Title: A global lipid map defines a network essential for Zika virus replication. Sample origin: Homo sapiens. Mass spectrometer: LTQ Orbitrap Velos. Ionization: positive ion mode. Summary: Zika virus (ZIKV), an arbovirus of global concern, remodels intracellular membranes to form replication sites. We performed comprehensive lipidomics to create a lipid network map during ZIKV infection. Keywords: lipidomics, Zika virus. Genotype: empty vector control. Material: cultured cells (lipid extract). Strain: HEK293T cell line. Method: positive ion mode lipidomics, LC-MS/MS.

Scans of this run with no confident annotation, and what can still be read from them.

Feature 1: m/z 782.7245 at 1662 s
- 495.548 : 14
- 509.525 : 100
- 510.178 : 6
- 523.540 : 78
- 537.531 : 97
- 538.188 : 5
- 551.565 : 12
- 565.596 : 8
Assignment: Ion formula C48H96NO6+; adduct and structure open. A better scan would help confirm this.

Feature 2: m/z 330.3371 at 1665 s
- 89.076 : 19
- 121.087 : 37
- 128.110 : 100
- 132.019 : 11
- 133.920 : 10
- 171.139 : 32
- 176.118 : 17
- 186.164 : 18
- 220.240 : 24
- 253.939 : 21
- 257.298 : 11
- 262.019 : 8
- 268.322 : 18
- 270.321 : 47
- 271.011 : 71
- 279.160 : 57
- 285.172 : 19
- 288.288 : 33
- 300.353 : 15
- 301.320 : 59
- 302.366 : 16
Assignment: Tentative composition C20H44NO2+. Much of the strong signal is not assigned to this ion.

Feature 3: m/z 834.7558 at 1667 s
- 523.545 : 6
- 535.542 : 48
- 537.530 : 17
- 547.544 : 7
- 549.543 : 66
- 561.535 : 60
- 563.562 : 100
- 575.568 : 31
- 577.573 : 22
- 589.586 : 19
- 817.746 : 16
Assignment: Tentative composition C52H100NO6+. A better scan would help confirm this.

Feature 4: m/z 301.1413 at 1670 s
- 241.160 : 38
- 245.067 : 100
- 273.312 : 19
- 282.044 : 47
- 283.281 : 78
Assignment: Tentative composition C16H22NaO4+.

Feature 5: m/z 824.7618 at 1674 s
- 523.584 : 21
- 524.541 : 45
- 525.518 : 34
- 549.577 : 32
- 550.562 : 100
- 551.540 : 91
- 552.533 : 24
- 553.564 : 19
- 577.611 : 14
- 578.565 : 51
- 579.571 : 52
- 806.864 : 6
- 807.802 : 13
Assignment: Ion formula C51H100NO6+; adduct and structure open. What was isolated is the M+2 isotope of that ion. Confidence 0.92.

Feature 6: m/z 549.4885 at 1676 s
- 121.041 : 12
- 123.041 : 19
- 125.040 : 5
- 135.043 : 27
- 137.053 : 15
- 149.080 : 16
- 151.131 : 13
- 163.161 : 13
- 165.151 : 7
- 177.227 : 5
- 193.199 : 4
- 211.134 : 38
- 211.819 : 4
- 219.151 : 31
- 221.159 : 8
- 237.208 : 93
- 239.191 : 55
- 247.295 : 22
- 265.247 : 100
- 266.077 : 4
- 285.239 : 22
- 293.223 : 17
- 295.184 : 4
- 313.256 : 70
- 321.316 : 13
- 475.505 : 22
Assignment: Ion formula C35H65O4+; adduct and structure open. A better scan would help confirm this. Much of the strong signal is not assigned to this ion.

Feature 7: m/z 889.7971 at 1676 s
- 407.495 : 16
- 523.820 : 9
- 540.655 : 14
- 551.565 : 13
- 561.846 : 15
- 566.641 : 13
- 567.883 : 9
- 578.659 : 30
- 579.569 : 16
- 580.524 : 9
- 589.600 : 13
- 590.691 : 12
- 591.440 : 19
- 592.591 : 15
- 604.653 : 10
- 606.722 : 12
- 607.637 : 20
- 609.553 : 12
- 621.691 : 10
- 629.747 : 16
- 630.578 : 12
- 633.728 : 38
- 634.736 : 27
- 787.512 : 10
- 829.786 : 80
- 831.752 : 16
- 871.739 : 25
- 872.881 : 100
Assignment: Tentative composition C55H105N2O6+. Another ion of the same compound would help confirm this.

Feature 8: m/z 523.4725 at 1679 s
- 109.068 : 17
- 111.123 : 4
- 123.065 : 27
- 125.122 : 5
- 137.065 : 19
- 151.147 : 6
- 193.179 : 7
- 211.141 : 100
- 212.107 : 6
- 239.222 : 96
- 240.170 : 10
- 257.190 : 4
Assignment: Ion formula C33H63O4+; adduct and structure open. A better scan would help confirm this. Much of the strong signal is not assigned to this ion.

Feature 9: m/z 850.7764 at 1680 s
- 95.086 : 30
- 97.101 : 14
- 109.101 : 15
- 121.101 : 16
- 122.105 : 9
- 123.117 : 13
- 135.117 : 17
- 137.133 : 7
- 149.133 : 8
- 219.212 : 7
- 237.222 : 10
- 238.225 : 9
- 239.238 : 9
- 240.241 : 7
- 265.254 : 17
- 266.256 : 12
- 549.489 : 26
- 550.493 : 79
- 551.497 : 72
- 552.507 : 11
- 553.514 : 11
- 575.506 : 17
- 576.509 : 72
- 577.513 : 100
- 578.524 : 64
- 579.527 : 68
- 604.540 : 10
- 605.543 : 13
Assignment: Ion formula C53H102NO6+; adduct and structure open. What was isolated is the M+2 isotope of that ion.

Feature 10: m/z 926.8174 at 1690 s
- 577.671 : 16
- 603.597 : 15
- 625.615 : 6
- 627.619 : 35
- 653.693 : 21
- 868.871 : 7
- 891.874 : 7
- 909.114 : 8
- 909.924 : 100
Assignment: Tentative composition C59H108NO6+.

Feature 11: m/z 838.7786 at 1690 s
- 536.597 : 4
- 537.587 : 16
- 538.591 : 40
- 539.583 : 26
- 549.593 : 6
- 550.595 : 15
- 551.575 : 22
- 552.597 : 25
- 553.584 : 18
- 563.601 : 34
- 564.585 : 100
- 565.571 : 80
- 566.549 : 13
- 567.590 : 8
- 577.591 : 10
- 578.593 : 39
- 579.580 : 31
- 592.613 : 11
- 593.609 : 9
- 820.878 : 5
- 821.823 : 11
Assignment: Ion formula C52H102NO6+; adduct and structure open. What was isolated is the M+2 isotope of that ion.

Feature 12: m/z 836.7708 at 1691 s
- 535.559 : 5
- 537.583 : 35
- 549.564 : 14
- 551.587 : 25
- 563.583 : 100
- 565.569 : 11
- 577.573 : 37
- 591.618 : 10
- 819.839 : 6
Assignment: Ion formula C52H102NO6+; adduct and structure open. A better scan would help confirm this.

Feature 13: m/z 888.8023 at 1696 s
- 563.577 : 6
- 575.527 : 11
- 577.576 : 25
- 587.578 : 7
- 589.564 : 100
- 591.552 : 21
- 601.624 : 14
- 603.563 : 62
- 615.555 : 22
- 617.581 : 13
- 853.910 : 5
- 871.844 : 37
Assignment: Tentative composition C56H106NO6+.

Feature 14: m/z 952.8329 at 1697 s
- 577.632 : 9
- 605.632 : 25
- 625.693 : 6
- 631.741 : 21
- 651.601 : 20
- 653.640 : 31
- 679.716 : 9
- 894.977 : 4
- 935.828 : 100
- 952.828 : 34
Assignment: Tentative composition C61H110NO6+.

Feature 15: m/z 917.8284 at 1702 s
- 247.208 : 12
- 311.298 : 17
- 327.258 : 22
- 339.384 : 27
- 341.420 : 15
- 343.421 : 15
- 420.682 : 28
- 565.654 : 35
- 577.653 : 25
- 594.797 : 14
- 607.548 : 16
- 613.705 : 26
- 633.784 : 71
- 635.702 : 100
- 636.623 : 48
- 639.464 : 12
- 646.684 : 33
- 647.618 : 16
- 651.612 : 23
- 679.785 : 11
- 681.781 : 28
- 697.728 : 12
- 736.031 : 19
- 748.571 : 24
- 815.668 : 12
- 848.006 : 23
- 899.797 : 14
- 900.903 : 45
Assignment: Ion formula C57H109N2O6+; adduct and structure open. Another ion of the same compound would help confirm this.

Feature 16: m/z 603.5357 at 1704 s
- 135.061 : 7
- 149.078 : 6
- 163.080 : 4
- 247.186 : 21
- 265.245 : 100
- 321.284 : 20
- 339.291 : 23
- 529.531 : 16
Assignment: Tentative composition C39H71O4+. Much of the strong signal is not assigned to this ion.

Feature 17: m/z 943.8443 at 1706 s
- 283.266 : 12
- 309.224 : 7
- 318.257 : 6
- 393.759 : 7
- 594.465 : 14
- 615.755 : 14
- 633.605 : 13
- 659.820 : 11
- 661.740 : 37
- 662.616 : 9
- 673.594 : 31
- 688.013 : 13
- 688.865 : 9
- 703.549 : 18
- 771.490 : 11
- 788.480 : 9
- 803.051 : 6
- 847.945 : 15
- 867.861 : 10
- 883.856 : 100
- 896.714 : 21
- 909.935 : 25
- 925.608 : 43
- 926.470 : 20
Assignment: Tentative composition C59H111N2O6+. Another ion of the same compound would help confirm this.

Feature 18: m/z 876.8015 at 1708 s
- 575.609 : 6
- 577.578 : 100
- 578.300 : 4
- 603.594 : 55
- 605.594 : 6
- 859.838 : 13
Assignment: Tentative composition C55H106NO6+. A better scan would help confirm this.

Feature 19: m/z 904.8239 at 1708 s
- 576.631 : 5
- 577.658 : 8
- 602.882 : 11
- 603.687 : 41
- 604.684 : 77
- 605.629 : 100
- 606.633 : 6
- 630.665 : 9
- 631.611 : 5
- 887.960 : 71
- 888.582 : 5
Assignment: Tentative composition C57H108NO6+. What was isolated is the M+2 isotope of that ion.
